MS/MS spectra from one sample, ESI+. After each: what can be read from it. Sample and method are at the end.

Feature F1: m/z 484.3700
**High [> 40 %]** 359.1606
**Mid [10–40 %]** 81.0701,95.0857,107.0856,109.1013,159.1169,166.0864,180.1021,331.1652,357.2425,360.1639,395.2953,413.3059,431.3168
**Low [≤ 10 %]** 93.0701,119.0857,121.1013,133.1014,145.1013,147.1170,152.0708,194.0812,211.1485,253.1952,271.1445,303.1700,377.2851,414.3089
By mass alone: 159.1169 C12H15+, 147.1170 C11H15+, 145.1013 C11H13+, 133.1014 C10H13+, 121.1013 C9H13+, 119.0857 C9H11+, 109.1013 C8H13+, 107.0856 C8H11+, 95.0857 C7H11+, 93.0701 C7H9+, 81.0701 C6H9+. Retention 3.6 min.

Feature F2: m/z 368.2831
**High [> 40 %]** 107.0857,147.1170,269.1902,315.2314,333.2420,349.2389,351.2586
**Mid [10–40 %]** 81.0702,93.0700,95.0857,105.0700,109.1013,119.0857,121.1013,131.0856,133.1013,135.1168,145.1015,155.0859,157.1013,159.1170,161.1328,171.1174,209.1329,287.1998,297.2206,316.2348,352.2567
By mass alone: 161.1328 C12H17+, 159.1170 C12H15+, 157.1013 C12H13+, 155.0859 C12H11+, 147.1170 C11H15+, 145.1015 C11H13+, 135.1168 C10H15+, 133.1013 C10H13+, 131.0856 C10H11+, 121.1013 C9H13+, 119.0857 C9H11+, 109.1013 C8H13+, 107.0857 C8H11+, 105.0700 C8H9+, 95.0857 C7H11+, 93.0700 C7H9+, 81.0702 C6H9+. Retention 3.8 min.

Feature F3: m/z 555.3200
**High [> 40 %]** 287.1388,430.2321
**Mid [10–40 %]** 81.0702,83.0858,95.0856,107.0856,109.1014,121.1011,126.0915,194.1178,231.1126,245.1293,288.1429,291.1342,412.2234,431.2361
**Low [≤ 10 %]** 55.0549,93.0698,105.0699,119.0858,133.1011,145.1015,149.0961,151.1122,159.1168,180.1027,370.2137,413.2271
By mass alone: 159.1168 C12H15+, 151.1122 C10H15O+, 145.1015 C11H13+, 133.1011 C10H13+, 121.1011 C9H13+, 119.0858 C9H11+, 109.1014 C8H13+, 107.0856 C8H11+, 105.0699 C8H9+, 95.0856 C7H11+, 93.0698 C7H9+, 83.0858 C6H11+, 81.0702 C6H9+, 55.0549 C4H7+. Retention 3.9 min.

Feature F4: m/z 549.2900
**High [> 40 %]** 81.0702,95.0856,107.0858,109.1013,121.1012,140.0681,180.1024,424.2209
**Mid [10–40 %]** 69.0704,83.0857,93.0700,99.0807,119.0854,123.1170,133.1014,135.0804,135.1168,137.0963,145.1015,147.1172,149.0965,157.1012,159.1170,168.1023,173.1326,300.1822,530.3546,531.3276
By mass alone: 173.1326 C13H17+, 159.1170 C12H15+, 157.1012 C12H13+, 149.0965 C10H13O+, 147.1172 C11H15+, 145.1015 C11H13+, 135.1168 C10H15+, 133.1014 C10H13+, 123.1170 C9H15+, 121.1012 C9H13+, 119.0854 C9H11+, 109.1013 C8H13+, 107.0858 C8H11+, 95.0856 C7H11+, 93.0700 C7H9+, 83.0857 C6H11+, 81.0702 C6H9+, 69.0704 C5H9+. Retention 4.1 min.

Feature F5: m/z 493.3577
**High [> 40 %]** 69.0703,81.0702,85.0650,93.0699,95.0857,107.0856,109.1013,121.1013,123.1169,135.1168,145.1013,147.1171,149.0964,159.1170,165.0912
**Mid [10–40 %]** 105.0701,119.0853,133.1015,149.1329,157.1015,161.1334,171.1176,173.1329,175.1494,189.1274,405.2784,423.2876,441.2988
By mass alone: 173.1329 C13H17+, 171.1176 C13H15+, 161.1334 C12H17+, 159.1170 C12H15+, 157.1015 C12H13+, 149.1329 C11H17+, 147.1171 C11H15+, 145.1013 C11H13+, 135.1168 C10H15+, 133.1015 C10H13+, 123.1169 C9H15+, 121.1013 C9H13+, 119.0853 C9H11+, 109.1013 C8H13+, 107.0856 C8H11+, 105.0701 C8H9+, 95.0857 C7H11+, 93.0699 C7H9+, 81.0702 C6H9+, 69.0703 C5H9+. Retention 4.2 min.

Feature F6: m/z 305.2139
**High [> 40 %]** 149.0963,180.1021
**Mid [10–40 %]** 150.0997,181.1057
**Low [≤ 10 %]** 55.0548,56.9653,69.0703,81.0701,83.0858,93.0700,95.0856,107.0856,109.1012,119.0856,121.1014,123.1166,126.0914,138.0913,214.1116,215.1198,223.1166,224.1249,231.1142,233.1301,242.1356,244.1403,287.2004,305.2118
Ion C19H29O3+, likely [M+H]+ of C19H28O3; structure open. Much of the strong signal is not assigned to this ion. Retention 4.2 min.

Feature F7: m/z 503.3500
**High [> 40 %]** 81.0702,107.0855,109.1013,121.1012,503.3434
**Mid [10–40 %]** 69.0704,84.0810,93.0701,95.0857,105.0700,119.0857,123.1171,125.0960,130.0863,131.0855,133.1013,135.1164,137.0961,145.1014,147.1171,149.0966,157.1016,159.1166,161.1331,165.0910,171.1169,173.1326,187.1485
By mass alone: 173.1326 C13H17+, 171.1169 C13H15+, 161.1331 C12H17+, 159.1166 C12H15+, 157.1016 C12H13+, 149.0966 C10H13O+, 147.1171 C11H15+, 145.1014 C11H13+, 135.1164 C10H15+, 133.1013 C10H13+, 131.0855 C10H11+, 123.1171 C9H15+, 121.1012 C9H13+, 119.0857 C9H11+, 109.1013 C8H13+, 107.0855 C8H11+, 105.0700 C8H9+, 95.0857 C7H11+, 93.0701 C7H9+, 84.0810 C5H10N+, 81.0702 C6H9+, 69.0704 C5H9+. Commonly read as 84.0810 (lysine or pipecolate immonium), though other structures fit. Candidate ion formulas, none certain: C26H51N2O5S+ (score 0.14, explains 100%). Retention 4.2 min.

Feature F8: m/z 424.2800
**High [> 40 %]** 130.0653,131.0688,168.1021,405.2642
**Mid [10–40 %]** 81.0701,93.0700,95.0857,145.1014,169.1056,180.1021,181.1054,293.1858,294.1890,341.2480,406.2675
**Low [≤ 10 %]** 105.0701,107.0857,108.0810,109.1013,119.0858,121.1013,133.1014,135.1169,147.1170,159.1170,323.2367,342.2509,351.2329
Ion formula probably C22H38N3O5+. This spectrum alone may not be enough to confirm it. Estimated probability 0.55. Retention 4.2 min.
Annotated peaks: 81.0701 C6H9+; 93.0700 C7H9+; 95.0857 C7H11+; 105.0701 C8H9+; 107.0857 C8H11+; 108.0810 C7H10N+; 109.1013 C8H13+; 119.0858 C9H11+; 121.1013 C9H13+; 130.0653 C9H8N+; 133.1014 C10H13+; 135.1169 C10H15+; 145.1014 C11H13+; 147.1170 C11H15+; 159.1170 C12H15+; 168.1021 C9H14NO2+; 180.1021 C10H14NO2+; 293.1858 C16H25N2O3+ loss of C6H13NO2; 341.2480 C21H31N3O+•; 405.2642 C22H35N3O4+•

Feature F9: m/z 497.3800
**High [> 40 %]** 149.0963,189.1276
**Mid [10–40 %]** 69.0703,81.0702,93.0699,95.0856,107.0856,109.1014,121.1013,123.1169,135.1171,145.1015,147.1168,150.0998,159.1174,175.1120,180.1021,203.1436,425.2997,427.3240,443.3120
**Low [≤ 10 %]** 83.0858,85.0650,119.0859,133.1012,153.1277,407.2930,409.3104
Ion C29H53O6+, likely [M+H]+ of C29H52O6; structure open. Estimated probability 0.83. Retention 4.3 min.
Annotated peaks: 69.0703 C5H9+; 81.0702 C6H9+; 83.0858 C6H11+; 85.0650 C5H9O+; 93.0699 C7H9+; 95.0856 C7H11+; 107.0856 C8H11+; 109.1014 C8H13+; 119.0859 C9H11+; 121.1013 C9H13+; 123.1169 C9H15+; 133.1012 C10H13+; 135.1171 C10H15+; 145.1015 C11H13+; 147.1168 C11H15+; 149.0963 C10H13O+; 153.1277 C10H17O+; 159.1174 C12H15+; 175.1120 C12H15O+; 189.1276 C13H17O+; 203.1436 C14H19O+; 409.3104 C28H41O2+ loss of CH12O4

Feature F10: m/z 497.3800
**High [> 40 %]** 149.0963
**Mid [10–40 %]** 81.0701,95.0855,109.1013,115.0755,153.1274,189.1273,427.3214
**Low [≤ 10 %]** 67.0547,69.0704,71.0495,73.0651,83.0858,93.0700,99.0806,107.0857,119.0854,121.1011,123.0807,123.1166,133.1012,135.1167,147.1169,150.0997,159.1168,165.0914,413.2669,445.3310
Ion formula probably C29H53O6+. Estimated probability 0.59. Retention 4.7 min.
Annotated peaks: 67.0547 C5H7+; 69.0704 C5H9+; 71.0495 C4H7O+; 73.0651 C4H9O+; 81.0701 C6H9+; 83.0858 C6H11+; 93.0700 C7H9+; 95.0855 C7H11+; 99.0806 C6H11O+; 107.0857 C8H11+; 109.1013 C8H13+; 115.0755 C6H11O2+; 119.0854 C9H11+; 121.1011 C9H13+; 123.0807 C8H11O+; 123.1166 C9H15+; 133.1012 C10H13+; 135.1167 C10H15+; 149.0963 C10H13O+; 153.1274 C10H17O+; 159.1168 C12H15+; 165.0914 C10H13O2+; 189.1273 C13H17O+; 427.3214 C28H43O3+ loss of CH10O3; 445.3310 C28H45O4+ loss of CH8O2

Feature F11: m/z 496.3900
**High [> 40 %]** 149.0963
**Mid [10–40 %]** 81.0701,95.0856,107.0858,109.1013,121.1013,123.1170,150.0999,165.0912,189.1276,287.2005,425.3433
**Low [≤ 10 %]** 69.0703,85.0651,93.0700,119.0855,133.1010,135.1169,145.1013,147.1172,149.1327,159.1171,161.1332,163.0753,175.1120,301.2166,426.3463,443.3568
By mass alone: 161.1332 C12H17+, 159.1171 C12H15+, 149.1327 C11H17+, 147.1172 C11H15+, 145.1013 C11H13+, 135.1169 C10H15+, 133.1010 C10H13+, 123.1170 C9H15+, 121.1013 C9H13+, 119.0855 C9H11+, 109.1013 C8H13+, 107.0858 C8H11+, 95.0856 C7H11+, 93.0700 C7H9+, 85.0651 C5H9O+, 81.0701 C6H9+, 69.0703 C5H9+. Candidate ion formulas, none certain: C31H50N3O2+ (score 0.16, explains 95%). Retention 4.9 min.

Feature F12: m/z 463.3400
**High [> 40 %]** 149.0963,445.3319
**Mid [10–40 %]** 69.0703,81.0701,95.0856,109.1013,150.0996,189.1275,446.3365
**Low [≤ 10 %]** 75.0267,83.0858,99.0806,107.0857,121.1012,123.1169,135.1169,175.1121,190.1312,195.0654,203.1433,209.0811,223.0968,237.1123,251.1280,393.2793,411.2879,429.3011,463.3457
Ion formula probably C28H47O5+. Estimated probability 0.77. Retention 5.0 min.
Annotated peaks: 69.0703 C5H9+; 81.0701 C6H9+; 83.0858 C6H11+; 95.0856 C7H11+; 99.0806 C6H11O+; 107.0857 C8H11+; 109.1013 C8H13+; 121.1012 C9H13+; 123.1169 C9H15+; 135.1169 C10H15+; 149.0963 C10H13O+; 175.1121 C12H15O+; 189.1275 C13H17O+; 195.0654 C10H11O4+; 203.1433 C14H19O+; 223.0968 C12H15O4+; 237.1123 C13H17O4+; 251.1280 C14H19O4+; 393.2793 C27H37O2+ loss of CH10O3; 411.2879 C27H39O3+ loss of CH8O2; 429.3011 C27H41O4+ loss of CH6O; 445.3319 C28H45O4+ loss of H2O; 463.3457 C28H47O5+ precursor

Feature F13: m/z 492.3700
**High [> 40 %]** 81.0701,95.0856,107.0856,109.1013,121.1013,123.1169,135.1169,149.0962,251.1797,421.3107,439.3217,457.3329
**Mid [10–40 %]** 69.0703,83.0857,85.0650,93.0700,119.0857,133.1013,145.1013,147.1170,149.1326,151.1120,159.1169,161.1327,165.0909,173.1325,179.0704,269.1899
Ion C29H50NO5+, likely [M+NH4]+ of C29H46O5; structure open. Estimated probability 0.73. Retention 5.0 min.
Annotated peaks: 69.0703 C5H9+; 81.0701 C6H9+; 83.0857 C6H11+; 85.0650 C5H9O+; 93.0700 C7H9+; 95.0856 C7H11+; 107.0856 C8H11+; 109.1013 C8H13+; 119.0857 C9H11+; 121.1013 C9H13+; 123.1169 C9H15+; 133.1013 C10H13+; 135.1169 C10H15+; 145.1013 C11H13+; 147.1170 C11H15+; 149.0962 C10H13O+; 149.1326 C11H17+; 151.1120 C10H15O+; 159.1169 C12H15+; 161.1327 C12H17+; 165.0909 C10H13O2+; 173.1325 C13H17+; 179.0704 C10H11O3+; 251.1797 C19H23+; 269.1899 C19H25O+; 421.3107 C29H41O2+ loss of H9NO3; 439.3217 C29H43O3+ loss of 2 H2O + NH3; 457.3329 C29H45O4+ loss of H2O + NH3

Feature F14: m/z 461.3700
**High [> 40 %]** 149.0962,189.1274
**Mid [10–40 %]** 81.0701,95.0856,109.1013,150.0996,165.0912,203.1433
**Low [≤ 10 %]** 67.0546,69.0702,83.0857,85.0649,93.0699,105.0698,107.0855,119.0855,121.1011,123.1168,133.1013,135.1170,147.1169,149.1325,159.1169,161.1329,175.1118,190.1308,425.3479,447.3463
By mass alone: 149.1325 C11H17+, 123.1168 C9H15+, 121.1011 C9H13+, 119.0855 C9H11+, 109.1013 C8H13+, 107.0855 C8H11+, 95.0856 C7H11+, 93.0699 C7H9+, 81.0701 C6H9+, 69.0702 C5H9+. Candidate ion formulas, none certain: C23H49N4O5+ (score 0.22, explains 100%). Retention 5.1 min.

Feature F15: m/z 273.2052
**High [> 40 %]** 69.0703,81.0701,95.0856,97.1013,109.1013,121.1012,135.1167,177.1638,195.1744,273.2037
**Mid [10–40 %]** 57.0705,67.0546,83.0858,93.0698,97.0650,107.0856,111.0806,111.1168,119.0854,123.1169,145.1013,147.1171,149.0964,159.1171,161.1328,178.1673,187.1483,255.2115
Candidate ion formulas, none certain: C15H29O4+ (score 0.74, explains 92%). If right, neutral C15H28O4, [M+H]+. Under C15H29O4+: peaks explained: 195.1744 C13H23O+, 187.1483 C14H19+, 177.1638 C13H21+, 161.1328 C12H17+, 159.1171 C12H15+, 149.0964 C10H13O+, 147.1171 C11H15+, 145.1013 C11H13+, 135.1167 C10H15+, 123.1169 C9H15+, 121.1012 C9H13+, 119.0854 C9H11+, 111.1168 C8H15+, 111.0806 C7H11O+, 109.1013 C8H13+, 107.0856 C8H11+, 97.1013 C7H13+, 97.0650 C6H9O+, 95.0856 C7H11+, 93.0698 C7H9+, 83.0858 C6H11+, 81.0701 C6H9+, 69.0703 C5H9+, 67.0546 C5H7+, 57.0705 C4H9+. Retention 5.2 min.

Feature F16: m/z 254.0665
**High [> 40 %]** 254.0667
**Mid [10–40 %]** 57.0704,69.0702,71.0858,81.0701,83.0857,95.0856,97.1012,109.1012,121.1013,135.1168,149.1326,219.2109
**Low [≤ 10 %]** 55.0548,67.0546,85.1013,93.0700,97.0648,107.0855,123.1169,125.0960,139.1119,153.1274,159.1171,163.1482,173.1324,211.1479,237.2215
By mass alone: 95.0856 C7H11+, 93.0700 C7H9+, 81.0701 C6H9+, 69.0702 C5H9+, 67.0546 C5H7+, 57.0704 C4H9+, 55.0548 C4H7+. Candidate ion formulas, none certain: C11H12NO6+ (score 0.35, explains 52%); C12H16NOS2+ (score 0.18, explains 81%). Retention 5.2 min.

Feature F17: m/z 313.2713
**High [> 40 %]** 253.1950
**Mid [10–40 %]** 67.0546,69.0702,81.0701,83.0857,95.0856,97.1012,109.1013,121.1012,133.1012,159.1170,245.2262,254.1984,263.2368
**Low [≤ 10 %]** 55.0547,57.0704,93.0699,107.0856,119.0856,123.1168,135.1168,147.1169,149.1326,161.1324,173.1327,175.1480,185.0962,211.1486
The ion is C19H37O3+. Estimated probability 1.00. Retention 5.2 min.
Annotated peaks: 55.0547 C4H7+; 57.0704 C4H9+; 67.0546 C5H7+; 69.0702 C5H9+; 81.0701 C6H9+; 83.0857 C6H11+; 93.0699 C7H9+; 95.0856 C7H11+; 97.1012 C7H13+; 107.0856 C8H11+; 109.1013 C8H13+; 119.0856 C9H11+ loss of C10H26O3; 121.1012 C9H13+ loss of C10H24O3; 123.1168 C9H15+ loss of C10H22O3; 133.1012 C10H13+ loss of C9H24O3; 135.1168 C10H15+ loss of C9H22O3; 147.1169 C11H15+ loss of C8H22O3; 149.1326 C11H17+ loss of C8H20O3; 159.1170 C12H15+ loss of C7H22O3; 161.1324 C12H17+ loss of C7H20O3; 245.2262 C18H29+ loss of CH8O3; 263.2368 C18H31O+ loss of CH6O2

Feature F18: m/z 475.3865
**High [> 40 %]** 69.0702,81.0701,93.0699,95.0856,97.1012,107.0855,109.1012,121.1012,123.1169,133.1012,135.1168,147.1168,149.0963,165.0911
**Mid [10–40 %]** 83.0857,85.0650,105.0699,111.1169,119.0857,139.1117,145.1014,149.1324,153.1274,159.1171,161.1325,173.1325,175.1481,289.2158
Candidate ion formulas, none certain: C29H51N2O3+ (score 0.77, explains 100%). If right, neutral C29H50N2O3, [M+H]+. Under C29H51N2O3+: fragment formulas: 289.2158 C19H29O2+, 175.1481 C13H19+, 173.1325 C13H17+, 165.0911 C10H13O2+, 161.1325 C12H17+, 159.1171 C12H15+, 153.1274 C10H17O+, 149.1324 C11H17+, 149.0963 C10H13O+, 147.1168 C11H15+, 145.1014 C11H13+, 139.1117 C9H15O+, 135.1168 C10H15+, 133.1012 C10H13+, 123.1169 C9H15+, 121.1012 C9H13+, 119.0857 C9H11+, 111.1169 C8H15+, 109.1012 C8H13+, 107.0855 C8H11+, 105.0699 C8H9+, 97.1012 C7H13+, 95.0856 C7H11+, 93.0699 C7H9+, 85.0650 C5H9O+, 83.0857 C6H11+, 81.0701 C6H9+, 69.0702 C5H9+. Retention 5.2 min.

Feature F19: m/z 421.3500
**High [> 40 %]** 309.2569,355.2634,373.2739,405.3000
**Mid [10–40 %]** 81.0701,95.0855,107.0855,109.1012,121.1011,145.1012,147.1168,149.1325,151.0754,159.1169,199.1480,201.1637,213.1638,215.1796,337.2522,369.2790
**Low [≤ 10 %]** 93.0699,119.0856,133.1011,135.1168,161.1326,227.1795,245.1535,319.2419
By mass alone: 161.1326 C12H17+, 159.1169 C12H15+, 149.1325 C11H17+, 147.1168 C11H15+, 145.1012 C11H13+, 135.1168 C10H15+, 133.1011 C10H13+, 121.1011 C9H13+, 119.0856 C9H11+, 109.1012 C8H13+, 107.0855 C8H11+, 95.0855 C7H11+, 93.0699 C7H9+, 81.0701 C6H9+. Retention 5.2 min.

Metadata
Source: Rattus norvegicus
Mass spectrometer: Q Exactive
Study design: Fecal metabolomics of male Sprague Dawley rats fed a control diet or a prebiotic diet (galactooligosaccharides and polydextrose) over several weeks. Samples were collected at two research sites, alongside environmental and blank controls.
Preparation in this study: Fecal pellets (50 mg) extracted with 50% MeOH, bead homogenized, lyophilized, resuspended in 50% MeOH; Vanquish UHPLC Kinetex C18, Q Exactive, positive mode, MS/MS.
Material: feces
Project: ONR RatStudy
Accession: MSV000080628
